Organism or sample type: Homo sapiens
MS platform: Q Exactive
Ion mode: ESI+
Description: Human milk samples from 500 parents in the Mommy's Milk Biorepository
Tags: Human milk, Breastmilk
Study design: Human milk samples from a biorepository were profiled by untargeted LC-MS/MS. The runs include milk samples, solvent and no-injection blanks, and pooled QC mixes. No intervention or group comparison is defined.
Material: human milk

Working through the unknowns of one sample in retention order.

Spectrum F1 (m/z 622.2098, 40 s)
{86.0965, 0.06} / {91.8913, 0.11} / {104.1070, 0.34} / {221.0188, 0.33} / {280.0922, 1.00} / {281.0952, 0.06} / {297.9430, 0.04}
Low-mass fragments fit 104.1070 C5H14NO+, 86.0965 C5H12N+. Commonly read as 104.1070 (choline), though other structures fit.

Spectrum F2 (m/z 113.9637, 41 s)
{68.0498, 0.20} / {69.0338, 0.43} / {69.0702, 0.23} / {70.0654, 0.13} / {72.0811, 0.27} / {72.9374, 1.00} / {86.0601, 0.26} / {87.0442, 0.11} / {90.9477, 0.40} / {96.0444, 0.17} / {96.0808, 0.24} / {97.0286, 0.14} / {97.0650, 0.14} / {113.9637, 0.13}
Likely iron adduct ion: FeC2H4NO+. This scan alone may not settle the call.

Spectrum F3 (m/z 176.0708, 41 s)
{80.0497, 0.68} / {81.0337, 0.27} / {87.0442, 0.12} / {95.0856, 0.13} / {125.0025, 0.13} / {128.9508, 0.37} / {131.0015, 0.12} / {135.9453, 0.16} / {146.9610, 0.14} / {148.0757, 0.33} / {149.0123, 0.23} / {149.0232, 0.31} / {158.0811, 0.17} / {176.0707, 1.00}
Tentative composition C10H10NO2+.

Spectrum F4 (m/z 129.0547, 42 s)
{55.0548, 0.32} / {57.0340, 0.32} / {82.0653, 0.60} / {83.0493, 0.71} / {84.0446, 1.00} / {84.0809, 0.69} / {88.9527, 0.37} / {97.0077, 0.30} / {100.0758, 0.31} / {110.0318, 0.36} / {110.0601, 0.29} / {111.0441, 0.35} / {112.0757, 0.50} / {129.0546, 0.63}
Precursor loses H2O to 111.0441, CH2O2 to 83.0493, C2H2O3 to 55.0548. Low-mass fragments fit 111.0441 C6H7O2+, 84.0446 C4H6NO+, 83.0493 C5H7O+. Commonly read as 84.0446 (glutamate or glutamine fragment), though other structures fit.

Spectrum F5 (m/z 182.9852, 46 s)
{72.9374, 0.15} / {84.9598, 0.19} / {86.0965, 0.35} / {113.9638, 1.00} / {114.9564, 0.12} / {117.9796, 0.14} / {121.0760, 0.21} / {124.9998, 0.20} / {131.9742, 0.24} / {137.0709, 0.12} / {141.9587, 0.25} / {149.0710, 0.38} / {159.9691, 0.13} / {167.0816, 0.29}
Likely iron adduct ion: FeC5H7N2O2+. This scan alone may not settle the call.

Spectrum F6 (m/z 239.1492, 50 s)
{69.0702, 0.06} = C5H9+ / {81.0336, 0.07} = C5H5O+ / {85.0287, 0.07} = C4H5O2+ / {89.0599, 1.00} = C4H9O2+ / {91.8919, 0.08} / {97.0285, 0.07} = C5H5O2+ / {123.0904, 0.06} / {127.0392, 0.12} = C6H7O3+ / {133.0860, 0.42} = C6H13O3+ / {137.0594, 0.06} = C8H9O2+ / {145.0499, 0.08} / {194.0409, 0.08} / {216.9504, 0.09} / {239.1493, 0.07} = C10H23O6+ (precursor)
[M+H]+ of C10H22O6; best candidate, uncertain: pentaethylene glycol, OCCOCCOCCOCCOCCO.
Chance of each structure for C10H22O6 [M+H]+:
pentaethylene glycol, OCCOCCOCCOCCOCCO: 52%
none of these: 48%

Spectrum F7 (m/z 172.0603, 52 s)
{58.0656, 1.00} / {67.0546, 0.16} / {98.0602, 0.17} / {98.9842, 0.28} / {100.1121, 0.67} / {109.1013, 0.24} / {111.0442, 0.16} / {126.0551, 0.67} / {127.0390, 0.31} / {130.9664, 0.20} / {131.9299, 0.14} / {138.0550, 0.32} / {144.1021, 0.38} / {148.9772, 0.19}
Tentative composition C7H10NO4+. This scan alone may not settle the call.

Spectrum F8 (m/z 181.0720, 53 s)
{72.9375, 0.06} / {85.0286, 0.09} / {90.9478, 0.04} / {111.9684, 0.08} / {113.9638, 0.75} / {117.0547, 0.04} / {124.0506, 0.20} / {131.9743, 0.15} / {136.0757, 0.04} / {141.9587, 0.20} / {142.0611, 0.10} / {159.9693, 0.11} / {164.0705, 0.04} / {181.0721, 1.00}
Ion formula C7H9N4O2+; adduct and structure open. Some main peaks are unassigned, so the spectrum may be mixed.

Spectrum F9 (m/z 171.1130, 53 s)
{58.0656, 1.00} = C3H8N+ / {59.0496, 0.05} = C3H7O+ / {84.9599, 0.07} / {89.0710, 0.06} = C3H9N2O+ loss of C5H6O / {98.9842, 0.05} / {100.1121, 0.21} = C6H14N+ loss of C2HNO2 / {125.1073, 0.06} = C7H13N2+ loss of CH2O2 / {126.0550, 0.28} = C6H8NO2+ loss of C2H7N / {127.0390, 0.18} / {130.9664, 0.07} / {138.0550, 0.06} / {144.0655, 0.06} / {144.1020, 0.51} = C7H14NO2+ loss of HCN / {148.9772, 0.09}
Likely formula C8H14N2O2 ([M+H]+, ion C8H15N2O2+).

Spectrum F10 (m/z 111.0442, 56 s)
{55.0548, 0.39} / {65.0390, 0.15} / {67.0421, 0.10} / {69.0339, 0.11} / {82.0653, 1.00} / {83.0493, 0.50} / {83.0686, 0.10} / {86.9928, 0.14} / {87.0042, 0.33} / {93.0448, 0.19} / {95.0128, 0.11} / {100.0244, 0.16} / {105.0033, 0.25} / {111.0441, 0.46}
Likely formula C6H6O2 ([M+H]+, ion C6H7O2+).

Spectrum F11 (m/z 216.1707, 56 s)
{80.0497, 0.16} = C5H6N+ / {81.0337, 1.00} = C5H5O+ / {94.0652, 0.17} = C6H8N+ / {101.0596, 0.08} = C5H9O2+ / {111.0441, 0.23} = C6H7O2+ / {155.0704, 0.42} / {173.0810, 0.18} / {175.0866, 0.25} / {176.0709, 0.14} / {188.0701, 0.08} / {189.1024, 0.14} / {199.0869, 0.13} / {199.0961, 0.08} / {200.0716, 0.10}
Ion formula C10H22N3O2+; adduct and structure open. This scan alone may not settle the call.

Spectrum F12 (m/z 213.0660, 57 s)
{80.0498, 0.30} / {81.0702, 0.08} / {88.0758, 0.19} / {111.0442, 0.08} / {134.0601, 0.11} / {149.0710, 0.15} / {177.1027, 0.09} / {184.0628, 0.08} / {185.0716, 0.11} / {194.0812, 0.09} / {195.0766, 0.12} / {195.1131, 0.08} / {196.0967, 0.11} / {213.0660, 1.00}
Tentative composition C12H9N2O2+.

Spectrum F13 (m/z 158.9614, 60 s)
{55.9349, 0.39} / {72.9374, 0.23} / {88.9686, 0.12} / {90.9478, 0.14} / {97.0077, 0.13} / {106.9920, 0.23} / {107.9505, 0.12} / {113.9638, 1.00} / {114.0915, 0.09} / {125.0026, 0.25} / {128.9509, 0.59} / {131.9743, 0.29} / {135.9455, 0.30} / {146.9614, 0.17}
Likely inorganic or metal-containing ion.

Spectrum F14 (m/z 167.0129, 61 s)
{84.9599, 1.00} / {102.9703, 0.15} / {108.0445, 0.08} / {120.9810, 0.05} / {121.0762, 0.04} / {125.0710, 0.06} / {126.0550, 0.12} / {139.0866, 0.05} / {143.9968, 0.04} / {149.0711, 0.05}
Likely calcium adduct ion: CaC5H7N2O2+.

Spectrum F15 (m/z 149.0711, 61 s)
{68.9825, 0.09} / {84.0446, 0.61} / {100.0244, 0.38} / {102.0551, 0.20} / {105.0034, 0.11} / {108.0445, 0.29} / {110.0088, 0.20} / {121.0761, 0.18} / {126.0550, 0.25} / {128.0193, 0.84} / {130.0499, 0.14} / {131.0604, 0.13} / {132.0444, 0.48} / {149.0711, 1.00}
Ion formula C8H9N2O+; adduct and structure open. This scan alone may not settle the call.

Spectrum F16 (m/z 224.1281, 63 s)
{58.0656, 0.17} = C3H8N+ / {81.0337, 0.18} = C5H5O+ / {93.0699, 0.38} = C7H9+ / {119.0490, 0.10} = C8H7O+ / {121.0648, 0.20} = C8H9O+ / {137.9642, 0.10} / {149.0235, 0.13} / {151.0391, 0.41} = C8H7O3+ loss of C4H11N / {155.9747, 0.19} / {165.0549, 0.45} = C9H9O3+ loss of C3H9N / {177.9565, 0.10} / {178.0863, 0.13} = C10H12NO2+ loss of C2H6O / {200.9724, 0.19} / {224.1283, 1.00} = C12H18NO3+ (precursor)
Tentative composition C12H18NO3+.

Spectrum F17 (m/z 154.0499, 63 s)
{58.0657, 0.09} / {67.0546, 0.06} = C5H7+ loss of C2HNO3 / {80.0497, 0.22} = C5H6N+ loss of C2H2O3 / {81.0337, 0.11} = C5H5O+ loss of C2H3NO2 / {107.0604, 0.11} / {108.0444, 1.00} = C6H6NO+ loss of CH2O2 / {108.0808, 0.12} / {109.0285, 0.10} = C6H5O2+ loss of CH3NO / {109.0478, 0.10} / {125.0710, 0.24} / {126.0550, 0.83} = C6H8NO2+ loss of CO / {127.0583, 0.06} / {136.0758, 0.18} / {154.0502, 0.07} = C7H8NO3+ (precursor)
Likely formula C7H7NO3 ([M+H]+, ion C7H8NO3+).

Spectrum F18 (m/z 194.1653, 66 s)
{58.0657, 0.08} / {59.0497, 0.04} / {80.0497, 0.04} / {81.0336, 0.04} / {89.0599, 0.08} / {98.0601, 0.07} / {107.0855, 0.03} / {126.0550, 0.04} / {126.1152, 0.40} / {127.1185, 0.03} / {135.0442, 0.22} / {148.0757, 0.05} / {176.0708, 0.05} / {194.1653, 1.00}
Low-mass fragments fit 107.0855 C8H11+, 80.0497 C5H6N+.

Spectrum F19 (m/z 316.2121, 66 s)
{57.0704, 0.04} = C4H9+ / {84.0809, 0.06} = C5H10N+ / {85.0650, 0.06} = C5H9O+ / {102.0914, 0.06} = C5H12NO+ / {115.0392, 0.05} = C5H7O3+ / {123.1171, 0.04} = C9H15+ / {159.0654, 0.25} = C7H11O4+ / {176.0919, 0.22} = C7H14NO4+ / {216.1233, 0.90} = C10H18NO4+ / {217.1269, 0.12} / {316.2122, 1.00} = C16H30NO5+ (precursor)
[M+H]+ of C16H29NO5; best candidate, uncertain: COC(=O)CCC(=O)OCCN1C(C)(C)CC(O)CC1(C)C.
Chance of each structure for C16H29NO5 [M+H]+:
COC(=O)CCC(=O)OCCN1C(C)(C)CC(O)CC1(C)C: 64%
C=C(CC(=O)OC)OOCCN1C(C)(C)CC(O)CC1(C)C: 6%
COC(=O)CCC(=O)OCCN1C(C)(C)CCC(O)C1(C)C: 3%
none of these: 27%

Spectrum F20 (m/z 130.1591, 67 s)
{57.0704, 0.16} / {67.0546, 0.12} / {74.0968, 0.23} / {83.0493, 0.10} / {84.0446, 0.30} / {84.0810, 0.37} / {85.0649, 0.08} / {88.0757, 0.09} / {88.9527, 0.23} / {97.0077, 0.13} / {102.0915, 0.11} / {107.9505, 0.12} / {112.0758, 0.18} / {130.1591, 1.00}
Tentative composition C8H20N+.

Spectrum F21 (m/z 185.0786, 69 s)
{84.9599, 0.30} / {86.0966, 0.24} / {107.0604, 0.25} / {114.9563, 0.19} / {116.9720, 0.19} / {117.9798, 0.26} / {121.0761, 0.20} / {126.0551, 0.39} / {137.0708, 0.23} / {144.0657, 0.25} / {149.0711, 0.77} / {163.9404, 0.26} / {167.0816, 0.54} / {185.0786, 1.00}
Low-mass fragments fit 144.0657 C6H10NO3+, 137.0708 C7H9N2O+, 126.0551 C6H8NO2+, 121.0761 C7H9N2+, 107.0604 C6H7N2+.

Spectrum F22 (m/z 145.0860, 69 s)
{57.0340, 0.37} = C3H5O+ loss of C4H8O2 / {69.0339, 0.08} = C4H5O+ loss of C3H8O2 / {71.0495, 0.64} = C4H7O+ loss of C3H6O2 / {81.0337, 0.17} = C5H5O+ loss of C2H8O2 / {84.0446, 0.10} / {84.9598, 0.27} / {85.0286, 0.22} = C4H5O2+ loss of C3H8O / {89.0598, 0.22} = C4H9O2+ loss of C3H4O / {98.0601, 0.25} / {99.0441, 1.00} = C5H7O2+ loss of C2H6O / {100.1121, 0.23} / {126.0551, 0.11} / {127.0391, 0.32} / {145.0860, 0.25} = C7H13O3+ (precursor)
Likely formula C7H12O3 ([M+H]+, ion C7H13O3+).

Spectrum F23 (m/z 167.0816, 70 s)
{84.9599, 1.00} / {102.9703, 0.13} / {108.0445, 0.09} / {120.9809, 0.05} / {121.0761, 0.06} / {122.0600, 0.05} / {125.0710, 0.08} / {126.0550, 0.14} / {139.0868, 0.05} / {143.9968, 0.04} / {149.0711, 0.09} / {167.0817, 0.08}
Likely formula C8H10N2O2 ([M+H]+, ion C8H11N2O2+). Some main peaks are unassigned, so the spectrum may be mixed.

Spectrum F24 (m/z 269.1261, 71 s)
{182.0578, 0.72} = C10H9NNaO+ loss of C4H9NO / {183.0613, 0.08} / {210.0527, 1.00} = C11H9NNaO2+ loss of C3H9N / {211.0559, 0.11} / {269.1262, 0.40} = C14H18N2NaO2+ (precursor)
[M+Na]+ of C14H18N2O2, probably Hypaphorine, C[N+](C)(C)C(Cc1c[nH]c2ccccc12)C(=O)O.
Chance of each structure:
Hypaphorine, C[N+](C)(C)C(Cc1c[nH]c2ccccc12)C(=O)O as [M+Na]+: 81%
3-(1H-indol-3-yl)-2-(propylamino)propanoic acid, CCCNC(Cc1c[nH]c2ccccc12)C(=O)O as [M+Na]+: 7%
none of these: 12%

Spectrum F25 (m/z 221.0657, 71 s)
{55.0184, 0.25} = C3H3O+ / {58.0657, 0.34} / {73.0287, 0.80} = C3H5O2+ / {81.0337, 0.18} = C5H5O+ / {87.0442, 1.00} = C4H7O2+ / {90.9767, 0.53} / {95.0491, 0.12} = C6H7O+ / {102.0913, 0.21} / {105.0547, 0.26} = C4H9O3+ / {119.0492, 0.29} / {123.1167, 0.14} / {149.0235, 0.15} = C8H5O3+ loss of H8O4 / {178.1228, 0.27} / {203.0811, 0.14}
Likely formula C8H12O7 ([M+H]+, ion C8H13O7+).

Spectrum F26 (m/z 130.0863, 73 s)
{67.0546, 0.25} = C5H7+ loss of CH5NO2 / {83.0493, 0.35} = C5H7O+ loss of CH5NO / {84.0446, 0.48} = C4H6NO+ loss of C2H6O / {84.0809, 0.51} = C5H10N+ loss of CH2O2 / {85.0649, 0.16} = C5H9O+ loss of CH3NO / {88.9527, 0.47} / {89.9399, 0.17} / {95.0492, 0.15} = C6H7O+ loss of H2O + NH3 / {97.0077, 0.28} / {102.0914, 0.23} = C5H12NO+ loss of CO / {107.9506, 0.23} / {112.0757, 0.43} = C6H10NO+ loss of H2O / {113.0596, 0.14} = C6H9O2+ loss of NH3 / {130.0863, 1.00} = C6H12NO2+ (precursor)
Likely formula C6H11NO2 ([M+H]+, ion C6H12NO2+).
Chance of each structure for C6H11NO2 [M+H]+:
vigabatrin, C=CC(N)CCC(=O)O: 14%
none of these: 86%

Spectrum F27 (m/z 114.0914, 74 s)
{67.0546, 0.05} = C5H7+ loss of CH5NO / {68.0499, 0.07} = C4H6N+ loss of C2H6O / {69.0339, 0.12} = C4H5O+ loss of C2H7N / {69.0703, 0.13} = C5H9+ loss of CH3NO / {72.0811, 0.11} = C4H10N+ loss of C2H2O / {72.9375, 0.37} / {79.0545, 0.06} = C6H7+ loss of H2O + NH3 / {86.0602, 0.06} = C4H8NO+ loss of C2H4 / {90.9478, 0.11} / {96.0446, 0.06} / {96.0809, 0.14} = C6H10N+ loss of H2O / {97.0286, 0.06} / {97.0649, 0.06} = C6H9O+ loss of NH3 / {114.0915, 1.00} = C6H12NO+ (precursor)
Likely formula C6H11NO ([M+H]+, ion C6H12NO+).
Chance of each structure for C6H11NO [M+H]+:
Caprolactam, OC1=NCCCCC1: 13%
3-iminohexan-2-one, CCCC(=N)C(C)=O: 5%
none of these: 82%

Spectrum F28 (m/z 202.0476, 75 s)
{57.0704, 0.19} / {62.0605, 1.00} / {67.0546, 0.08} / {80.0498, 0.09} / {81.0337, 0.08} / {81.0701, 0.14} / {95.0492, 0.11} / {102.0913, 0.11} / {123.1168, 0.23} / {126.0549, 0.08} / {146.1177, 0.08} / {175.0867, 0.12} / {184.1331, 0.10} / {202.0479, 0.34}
Ion formula C9H9NNaO3+; adduct and structure open. Another ion of the same compound would help confirm this.

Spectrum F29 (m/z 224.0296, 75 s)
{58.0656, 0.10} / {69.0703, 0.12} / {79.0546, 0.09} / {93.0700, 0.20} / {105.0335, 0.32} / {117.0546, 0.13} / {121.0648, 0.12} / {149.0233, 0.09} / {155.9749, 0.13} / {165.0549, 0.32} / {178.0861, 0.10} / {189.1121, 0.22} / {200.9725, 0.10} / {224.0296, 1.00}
Not annotated.
